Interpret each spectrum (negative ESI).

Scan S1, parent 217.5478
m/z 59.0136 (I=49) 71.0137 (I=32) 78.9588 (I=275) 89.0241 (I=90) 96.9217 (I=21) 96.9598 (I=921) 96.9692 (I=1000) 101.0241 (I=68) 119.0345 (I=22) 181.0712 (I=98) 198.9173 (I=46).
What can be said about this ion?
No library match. No formula scored well. Observed at 0.8 min. Energy setting: 35.

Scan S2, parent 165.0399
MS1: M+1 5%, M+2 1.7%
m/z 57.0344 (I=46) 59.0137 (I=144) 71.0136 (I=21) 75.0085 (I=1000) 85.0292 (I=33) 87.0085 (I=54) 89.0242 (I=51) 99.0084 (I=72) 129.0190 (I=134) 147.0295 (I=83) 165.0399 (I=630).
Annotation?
[M-H]- of C5H10O6, probably Xylonic acid, O=C(O)C(O)C(O)C(O)CO. Class: Organooxygen compounds. Observed at 0.8 min. Energy setting: 35.
Possible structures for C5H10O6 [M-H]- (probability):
Xylonic acid, O=C(O)C(O)C(O)C(O)CO (0.78)
none of these (0.22)
Annotated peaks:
m/z 165.0399 precursor
m/z 147.0295 C5H7O5- loss of H2O
m/z 129.0190 C5H5O4- loss of 2 H2O
m/z 99.0084 C4H3O3- loss of CH6O3
m/z 89.0242 C3H5O3- loss of C2H4O3
m/z 87.0085 C3H3O3- loss of C2H6O3
m/z 75.0085 C2H3O3- loss of C3H6O3
m/z 59.0137 C2H3O2- acetate or sugar cross-ring ion
m/z 57.0344 C3H5O-

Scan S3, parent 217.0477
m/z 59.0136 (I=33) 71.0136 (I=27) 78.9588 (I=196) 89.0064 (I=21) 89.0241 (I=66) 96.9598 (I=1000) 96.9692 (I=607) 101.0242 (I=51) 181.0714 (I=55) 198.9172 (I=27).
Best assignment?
Best ion formula, uncertain: C6H14ClO6-. Much of the strong signal is not assigned to this ion. The spectrum may be mixed. Observed at 0.8 min. Energy setting: 35.

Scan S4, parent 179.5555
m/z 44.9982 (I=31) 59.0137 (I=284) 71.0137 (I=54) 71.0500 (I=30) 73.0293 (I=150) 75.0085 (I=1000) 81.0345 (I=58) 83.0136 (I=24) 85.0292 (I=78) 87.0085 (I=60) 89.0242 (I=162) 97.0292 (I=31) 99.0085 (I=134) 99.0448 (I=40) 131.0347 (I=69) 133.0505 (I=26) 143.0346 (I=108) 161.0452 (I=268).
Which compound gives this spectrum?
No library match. No formula scored well. Observed at 0.8 min. Energy setting: 35.

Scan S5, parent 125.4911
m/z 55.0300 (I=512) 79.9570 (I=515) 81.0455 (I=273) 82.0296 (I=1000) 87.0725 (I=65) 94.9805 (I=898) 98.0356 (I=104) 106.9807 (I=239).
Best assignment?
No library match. No formula scored well. Observed at 0.8 min. Energy setting: 35.

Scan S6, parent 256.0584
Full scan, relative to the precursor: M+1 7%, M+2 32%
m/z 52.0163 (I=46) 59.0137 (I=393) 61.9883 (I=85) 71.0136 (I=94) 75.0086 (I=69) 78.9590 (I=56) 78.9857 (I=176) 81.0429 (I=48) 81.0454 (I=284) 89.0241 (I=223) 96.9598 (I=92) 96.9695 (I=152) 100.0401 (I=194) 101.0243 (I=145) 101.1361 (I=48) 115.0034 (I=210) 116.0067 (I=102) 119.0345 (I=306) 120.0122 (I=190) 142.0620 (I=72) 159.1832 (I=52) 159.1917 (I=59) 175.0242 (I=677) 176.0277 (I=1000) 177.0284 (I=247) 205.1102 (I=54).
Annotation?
C8H15ClNO6-; most likely C8H15NO6 as [M+Cl]-. No structure assigned. Observed at 0.8 min. Energy setting: 35.

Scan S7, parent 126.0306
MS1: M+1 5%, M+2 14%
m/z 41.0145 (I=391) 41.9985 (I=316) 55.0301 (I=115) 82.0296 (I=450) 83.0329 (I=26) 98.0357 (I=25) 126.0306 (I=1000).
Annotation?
C4H4N3O2-; most likely C4H5N3O2 as [M-H]-. No structure assigned. Observed at 0.8 min. Energy setting: 35.
Possible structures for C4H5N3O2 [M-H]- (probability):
6-Azathymine, Cc1n[nH]c(=O)[nH]c1=O (0.12)
2-amino-1-methylimidazole-4,5-dione, CN1C(=N)NC(=O)C1=O (0.09)
5-imino-1-methylimidazolidine-2,4-dione, CN1C(=N)C(=O)NC1=O (0.04)
none of these (0.75)
Annotated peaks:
m/z 126.0306 precursor
m/z 98.0357 C3H4N3O- loss of CO
m/z 55.0301 C2H3N2- loss of C2HNO2
m/z 41.9985 CNO- loss of C3H4N2O

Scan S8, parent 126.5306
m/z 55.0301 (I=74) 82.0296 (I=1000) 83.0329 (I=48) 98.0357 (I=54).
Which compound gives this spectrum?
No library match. No formula scored well. Observed at 0.9 min. Energy setting: 35.

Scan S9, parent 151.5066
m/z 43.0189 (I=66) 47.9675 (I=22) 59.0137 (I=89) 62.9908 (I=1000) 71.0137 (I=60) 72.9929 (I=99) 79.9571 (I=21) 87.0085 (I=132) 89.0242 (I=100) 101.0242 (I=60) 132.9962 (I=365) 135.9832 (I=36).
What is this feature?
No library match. No formula scored well. Observed at 0.9 min. Energy setting: 35.

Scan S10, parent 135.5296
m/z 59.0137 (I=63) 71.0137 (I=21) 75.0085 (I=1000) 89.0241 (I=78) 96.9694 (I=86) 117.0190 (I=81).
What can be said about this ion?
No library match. No formula scored well. Observed at 0.9 min. Energy setting: 35.

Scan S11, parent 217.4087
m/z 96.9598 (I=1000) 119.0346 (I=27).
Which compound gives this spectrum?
Reads as inorganic or metal-containing ion. This scan alone may not settle the call. Observed at 0.9 min. Energy setting: 35.

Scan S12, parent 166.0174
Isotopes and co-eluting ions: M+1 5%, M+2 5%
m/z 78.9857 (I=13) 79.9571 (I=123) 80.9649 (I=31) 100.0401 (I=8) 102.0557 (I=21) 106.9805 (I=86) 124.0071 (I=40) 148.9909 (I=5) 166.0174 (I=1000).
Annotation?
[M-H]- of C4H9NO4S, probably N-Acetyltaurine, CC(=O)NCCS(=O)(=O)O. Class: Organic sulfonic acids and derivatives. Observed at 0.9 min. Energy setting: 35.
Possible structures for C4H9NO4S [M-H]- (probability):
N-Acetyltaurine, CC(=O)NCCS(=O)(=O)O (0.75)
none of these (0.25)
Annotated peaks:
m/z 166.0174 precursor
m/z 148.9909 C4H5O4S- loss of NH3
m/z 124.0071 C2H6NO3S- taurine
m/z 106.9805 C2H3O3S- loss of C2H5NO
m/z 102.0557 C4H8NO2- loss of O2S
m/z 100.0401 C4H6NO2- loss of H2O2S
m/z 80.9649 HO3S- loss of C4H7NO
m/z 78.9857 CH3O2S- loss of C3H5NO2

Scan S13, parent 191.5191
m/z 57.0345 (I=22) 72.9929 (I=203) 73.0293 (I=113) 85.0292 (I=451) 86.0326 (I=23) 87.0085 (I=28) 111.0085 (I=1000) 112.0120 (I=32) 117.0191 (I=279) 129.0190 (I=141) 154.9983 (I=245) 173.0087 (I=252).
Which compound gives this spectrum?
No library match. No formula scored well. Observed at 1.0 min. Energy setting: 35.

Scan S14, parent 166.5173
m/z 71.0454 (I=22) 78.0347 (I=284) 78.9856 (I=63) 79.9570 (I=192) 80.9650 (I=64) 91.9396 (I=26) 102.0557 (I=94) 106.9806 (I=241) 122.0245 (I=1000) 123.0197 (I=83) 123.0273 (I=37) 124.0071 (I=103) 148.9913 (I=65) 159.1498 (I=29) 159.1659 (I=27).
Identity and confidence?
Reads as inorganic or metal-containing ion. This scan alone may not settle the call. Observed at 1.0 min. Energy setting: 35.

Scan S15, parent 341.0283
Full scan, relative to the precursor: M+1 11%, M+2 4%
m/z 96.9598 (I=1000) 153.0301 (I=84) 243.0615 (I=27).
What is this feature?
Best ion formula, uncertain: C9H13N2O10S-. Observed at 1.0 min. Energy setting: 35.
Annotated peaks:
m/z 153.0301 C6H5N2O3-
m/z 96.9598 HO4S-

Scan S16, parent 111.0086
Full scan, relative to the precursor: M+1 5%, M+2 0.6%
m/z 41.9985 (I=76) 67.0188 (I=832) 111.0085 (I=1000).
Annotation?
[M-H]- of C5H4O3; a weak lead is 2-Furoic acid, O=C(O)c1ccco1 or something close to it. Observed at 1.0 min. Energy setting: 35.
Possible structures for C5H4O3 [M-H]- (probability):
2-Furoic acid, O=C(O)c1ccco1 (0.26)
4-hydroxycyclopent-4-ene-1,3-dione, O=C1C=C(O)C(=O)C1 (0.09)
3-Furoic acid, O=C(O)c1ccoc1 (0.07)
4-hydroxy-5-methylidenefuran-2-one, C=C1OC(=O)C=C1O (0.06)
none of these (0.52)
Annotated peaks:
m/z 111.0085 precursor
m/z 67.0188 C4H3O- loss of CO2

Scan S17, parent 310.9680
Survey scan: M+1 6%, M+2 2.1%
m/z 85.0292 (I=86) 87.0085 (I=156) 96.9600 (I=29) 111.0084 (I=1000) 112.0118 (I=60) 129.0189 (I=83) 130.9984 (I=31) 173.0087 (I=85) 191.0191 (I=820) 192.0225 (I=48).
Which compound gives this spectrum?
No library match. No formula scored well. Low-mass fragments fit 87.0085 C3H3O3-, 85.0292 C4H5O2-. Observed at 1.0 min. Energy setting: 35.

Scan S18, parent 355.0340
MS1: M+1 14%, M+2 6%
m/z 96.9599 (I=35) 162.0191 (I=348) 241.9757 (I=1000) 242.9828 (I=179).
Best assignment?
Reads as inorganic or metal-containing ion. Observed at 1.0 min. Energy setting: 35.

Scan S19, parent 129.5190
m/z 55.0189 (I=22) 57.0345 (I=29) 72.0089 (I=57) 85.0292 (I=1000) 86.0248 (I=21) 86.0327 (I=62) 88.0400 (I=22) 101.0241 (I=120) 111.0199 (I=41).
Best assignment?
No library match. No formula scored well. Observed at 1.0 min. Energy setting: 35.

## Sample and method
Instrument: Thermo Orbitrap Exploris 480
Study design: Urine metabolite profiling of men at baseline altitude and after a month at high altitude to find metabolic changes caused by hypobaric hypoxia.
This injection: run type: pooled QC; sample source: Solvent Mixture; material: Urine; chromatography: Reversed phase; ACQUITY UPLC HSS C18 (100 x 2.1mm,1.8um)
Title: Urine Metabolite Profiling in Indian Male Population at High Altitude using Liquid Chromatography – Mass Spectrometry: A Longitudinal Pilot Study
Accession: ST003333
